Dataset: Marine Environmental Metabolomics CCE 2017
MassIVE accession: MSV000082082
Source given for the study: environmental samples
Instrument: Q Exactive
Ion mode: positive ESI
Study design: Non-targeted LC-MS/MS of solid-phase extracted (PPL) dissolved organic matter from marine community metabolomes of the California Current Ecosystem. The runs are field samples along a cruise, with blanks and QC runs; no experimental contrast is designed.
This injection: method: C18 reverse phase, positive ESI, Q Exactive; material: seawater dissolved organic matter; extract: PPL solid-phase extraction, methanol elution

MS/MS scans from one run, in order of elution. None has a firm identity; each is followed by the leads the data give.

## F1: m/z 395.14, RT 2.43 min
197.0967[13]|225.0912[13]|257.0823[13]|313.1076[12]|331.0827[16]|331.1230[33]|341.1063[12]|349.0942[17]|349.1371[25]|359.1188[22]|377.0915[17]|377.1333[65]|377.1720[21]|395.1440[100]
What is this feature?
No confident formula. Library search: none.

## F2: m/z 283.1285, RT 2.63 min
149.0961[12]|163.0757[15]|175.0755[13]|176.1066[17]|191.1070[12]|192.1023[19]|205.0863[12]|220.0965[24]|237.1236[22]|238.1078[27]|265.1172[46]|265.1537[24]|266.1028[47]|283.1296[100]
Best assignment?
Small ions: 149.0961 C10H13O+. No confident formula. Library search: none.

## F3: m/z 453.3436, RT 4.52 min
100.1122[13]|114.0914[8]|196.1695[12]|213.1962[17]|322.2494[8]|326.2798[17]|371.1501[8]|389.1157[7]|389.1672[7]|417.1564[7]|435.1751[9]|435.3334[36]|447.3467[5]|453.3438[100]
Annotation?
Small ions: 114.0914 C6H12NO+, 100.1122 C6H14N+. No confident formula. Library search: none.

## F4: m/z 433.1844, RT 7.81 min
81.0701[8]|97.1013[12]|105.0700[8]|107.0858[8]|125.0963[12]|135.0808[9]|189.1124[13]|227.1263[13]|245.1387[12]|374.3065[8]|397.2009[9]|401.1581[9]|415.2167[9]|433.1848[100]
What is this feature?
Small ions: 135.0808 C9H11O+, 125.0963 C8H13O+, 107.0858 C8H11+, 105.0700 C8H9+, 97.1013 C7H13+, 81.0701 C6H9+. No confident formula. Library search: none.

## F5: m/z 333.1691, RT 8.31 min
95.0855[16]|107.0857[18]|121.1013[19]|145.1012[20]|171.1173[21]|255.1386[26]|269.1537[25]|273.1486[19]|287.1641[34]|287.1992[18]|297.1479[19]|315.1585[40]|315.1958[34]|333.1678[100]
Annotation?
Small ions: 171.1173 C13H15+, 121.1013 C9H13+, 107.0857 C8H11+, 95.0855 C7H11+. No confident formula. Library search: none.

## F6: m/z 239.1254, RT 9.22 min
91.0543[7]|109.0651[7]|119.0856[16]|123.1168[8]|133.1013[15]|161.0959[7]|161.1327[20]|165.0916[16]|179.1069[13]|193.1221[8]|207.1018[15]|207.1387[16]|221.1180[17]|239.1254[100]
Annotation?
Small ions: 165.0916 C10H13O2+, 123.1168 C9H15+. No confident formula. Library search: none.

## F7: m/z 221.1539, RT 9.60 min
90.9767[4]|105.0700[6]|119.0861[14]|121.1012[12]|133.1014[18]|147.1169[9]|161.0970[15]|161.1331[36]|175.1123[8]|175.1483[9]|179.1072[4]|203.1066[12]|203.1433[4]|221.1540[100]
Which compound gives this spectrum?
Small ions: 161.1331 C12H17+, 147.1169 C11H15+, 133.1014 C10H13+, 121.1012 C9H13+, 119.0861 C9H11+, 105.0700 C8H9+. No confident formula. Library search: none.

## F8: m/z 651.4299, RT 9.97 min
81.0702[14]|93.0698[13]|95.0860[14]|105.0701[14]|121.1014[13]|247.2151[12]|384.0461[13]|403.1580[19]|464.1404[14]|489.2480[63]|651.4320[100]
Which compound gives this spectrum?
Small ions: 121.1014 C9H13+, 105.0701 C8H9+, 95.0860 C7H11+, 93.0698 C7H9+, 81.0702 C6H9+. No confident formula. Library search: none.

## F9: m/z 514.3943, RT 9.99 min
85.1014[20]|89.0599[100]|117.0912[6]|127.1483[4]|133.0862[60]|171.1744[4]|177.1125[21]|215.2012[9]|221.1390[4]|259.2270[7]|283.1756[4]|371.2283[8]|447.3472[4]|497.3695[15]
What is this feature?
Small ions: 133.0862 C6H13O3+, 117.0912 C6H13O2+, 89.0599 C4H9O2+, 85.1014 C6H13+. Possible markers: 133.0862 (polyethylene glycol unit), 89.0599 (polyethylene glycol unit). No confident formula. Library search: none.

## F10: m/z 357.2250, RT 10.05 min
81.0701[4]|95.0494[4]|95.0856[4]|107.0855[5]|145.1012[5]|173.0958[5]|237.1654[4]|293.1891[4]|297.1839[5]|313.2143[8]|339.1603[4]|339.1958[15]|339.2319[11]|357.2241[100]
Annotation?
Small ions: 107.0855 C8H11+, 95.0856 C7H11+, 95.0494 C6H7O+, 81.0701 C6H9+. No confident formula. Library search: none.

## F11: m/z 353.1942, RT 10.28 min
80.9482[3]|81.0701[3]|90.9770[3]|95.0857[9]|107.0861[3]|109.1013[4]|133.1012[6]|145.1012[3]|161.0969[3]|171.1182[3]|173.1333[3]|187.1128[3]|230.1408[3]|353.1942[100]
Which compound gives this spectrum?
Small ions: 173.1333 C13H17+, 133.1012 C10H13+, 109.1013 C8H13+, 107.0861 C8H11+, 95.0857 C7H11+, 81.0701 C6H9+. No confident formula. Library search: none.

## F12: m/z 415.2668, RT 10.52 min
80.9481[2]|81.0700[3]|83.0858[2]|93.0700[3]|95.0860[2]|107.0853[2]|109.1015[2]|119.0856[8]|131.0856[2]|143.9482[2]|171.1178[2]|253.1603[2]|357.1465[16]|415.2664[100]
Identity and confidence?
Small ions: 131.0856 C10H11+, 119.0856 C9H11+, 109.1015 C8H13+, 107.0853 C8H11+, 95.0860 C7H11+, 93.0700 C7H9+, 83.0858 C6H11+, 81.0700 C6H9+. No confident formula. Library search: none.

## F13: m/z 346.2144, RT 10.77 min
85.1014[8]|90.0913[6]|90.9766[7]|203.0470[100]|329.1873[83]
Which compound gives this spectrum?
Small ions: 90.0913 C4H12NO+, 85.1014 C6H13+. No confident formula. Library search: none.

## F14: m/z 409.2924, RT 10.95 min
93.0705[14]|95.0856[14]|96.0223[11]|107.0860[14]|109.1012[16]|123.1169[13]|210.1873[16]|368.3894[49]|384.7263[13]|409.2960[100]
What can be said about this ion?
Small ions: 123.1169 C9H15+, 109.1012 C8H13+, 107.0860 C8H11+, 95.0856 C7H11+, 93.0705 C7H9+. No confident formula. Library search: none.

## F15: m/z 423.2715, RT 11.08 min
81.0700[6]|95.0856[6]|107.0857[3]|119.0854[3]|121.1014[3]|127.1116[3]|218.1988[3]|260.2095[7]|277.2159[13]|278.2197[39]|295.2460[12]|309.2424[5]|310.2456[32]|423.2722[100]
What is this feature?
Small ions: 127.1116 C8H15O+, 121.1014 C9H13+, 119.0854 C9H11+, 107.0857 C8H11+, 95.0856 C7H11+, 81.0700 C6H9+. No confident formula. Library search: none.
